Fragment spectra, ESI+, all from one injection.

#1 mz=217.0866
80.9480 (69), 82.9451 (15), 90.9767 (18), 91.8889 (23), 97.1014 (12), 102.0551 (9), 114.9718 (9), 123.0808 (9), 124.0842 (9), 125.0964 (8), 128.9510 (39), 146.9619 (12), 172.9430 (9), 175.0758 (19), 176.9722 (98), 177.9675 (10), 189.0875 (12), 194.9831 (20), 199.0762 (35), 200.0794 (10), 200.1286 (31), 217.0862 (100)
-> Mass differences fit H2O to 199.0762, C2H2O to 175.0758. Fragments with one fitting formula: 123.0808 C8H11O+. Retention 3.3 min.

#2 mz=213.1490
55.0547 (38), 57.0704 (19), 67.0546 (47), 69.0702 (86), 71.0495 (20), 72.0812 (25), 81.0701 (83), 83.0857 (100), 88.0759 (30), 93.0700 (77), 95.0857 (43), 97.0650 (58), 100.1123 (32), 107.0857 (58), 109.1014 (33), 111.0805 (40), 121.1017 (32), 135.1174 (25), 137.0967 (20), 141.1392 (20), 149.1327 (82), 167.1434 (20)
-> Mass differences fit CH2O2 to 167.1434, CH2O2 + H2O to 149.1327. Assigned ions: 83.0857 C6H11+, 81.0701 C6H9+, 69.0702 C5H9+. Likely Dodecanedioic acid, O=C(O)CCCCCCCCCCC(=O)O or a close isomer (C12H22O4, [M+H-H2O]+). Estimated probability 0.70. Retention 4.0 min.
Possible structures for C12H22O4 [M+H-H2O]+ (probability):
Dodecanedioic acid, O=C(O)CCCCCCCCCCC(=O)O: 70%
other: 30%

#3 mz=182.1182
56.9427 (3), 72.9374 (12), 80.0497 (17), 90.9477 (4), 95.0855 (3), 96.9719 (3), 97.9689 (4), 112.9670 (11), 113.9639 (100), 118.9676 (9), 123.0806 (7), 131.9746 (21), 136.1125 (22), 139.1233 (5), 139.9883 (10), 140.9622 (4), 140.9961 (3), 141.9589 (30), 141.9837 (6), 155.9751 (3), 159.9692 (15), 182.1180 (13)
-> Mass differences fit CH2O2 to 136.1125. Best ion formula, uncertain: C10H16NO2+. This spectrum alone may not be enough to confirm it. Much of the strong signal is not assigned to this ion. Retention 4.1 min.

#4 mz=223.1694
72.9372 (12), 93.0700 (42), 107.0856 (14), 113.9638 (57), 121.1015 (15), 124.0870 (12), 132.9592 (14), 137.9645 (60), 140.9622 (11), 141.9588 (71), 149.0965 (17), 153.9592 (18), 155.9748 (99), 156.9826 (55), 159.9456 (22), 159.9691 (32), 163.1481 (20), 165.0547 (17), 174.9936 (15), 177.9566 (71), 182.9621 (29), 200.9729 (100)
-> Mass differences fit C2H4O2 to 163.1481. Peaks explained: 163.1481 C12H19+, 149.0965 C10H13O+, 121.1015 C9H13+, 93.0700 C7H9+. Best ion formula, uncertain: C14H23O2+. Much of the strong signal is not assigned to this ion. Retention 3.7 min.

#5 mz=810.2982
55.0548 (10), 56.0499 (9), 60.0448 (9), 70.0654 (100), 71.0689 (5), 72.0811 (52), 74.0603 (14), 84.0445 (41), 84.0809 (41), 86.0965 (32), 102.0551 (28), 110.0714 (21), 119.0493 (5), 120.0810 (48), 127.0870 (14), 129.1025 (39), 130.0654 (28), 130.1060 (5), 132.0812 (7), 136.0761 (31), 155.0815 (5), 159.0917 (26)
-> Fragments with one fitting formula: 136.0761 C8H10NO+, 129.1025 C6H13N2O+, 120.0810 C8H10N+, 86.0965 C5H12N+, 84.0809 C5H10N+, 84.0445 C4H6NO+, 72.0811 C4H10N+, 70.0654 C4H8N+. Commonly read as 136.0761 (tyrosine immonium), 120.0810 (phenylalanine immonium), 84.0809 (lysine or pipecolate immonium), though other structures fit. Retention 3.7 min.

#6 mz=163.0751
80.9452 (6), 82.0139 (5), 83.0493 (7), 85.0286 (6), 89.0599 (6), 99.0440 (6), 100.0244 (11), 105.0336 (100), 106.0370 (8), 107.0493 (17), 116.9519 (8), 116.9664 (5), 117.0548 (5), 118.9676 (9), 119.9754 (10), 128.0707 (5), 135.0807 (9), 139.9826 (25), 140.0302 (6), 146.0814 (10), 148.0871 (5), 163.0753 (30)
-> C10H11O2+; most likely C10H10O2 as [M+H]+. No structure assigned. This scan alone may not settle the call. Estimated probability 0.84. Retention 3.9 min.
Possible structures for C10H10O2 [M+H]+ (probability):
Benzoylacetone, CC(=O)CC(=O)c1ccccc1: 20%
Allyl benzoate, C=CCOC(=O)c1ccccc1: 11%
6-prop-2-ynoxycyclohexa-1,3-diene-1-carbaldehyde, C#CCOC1CC=CC=C1C=O: 5%
other: 64%

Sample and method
Species: Homo sapiens
Instrument: Q Exactive
Study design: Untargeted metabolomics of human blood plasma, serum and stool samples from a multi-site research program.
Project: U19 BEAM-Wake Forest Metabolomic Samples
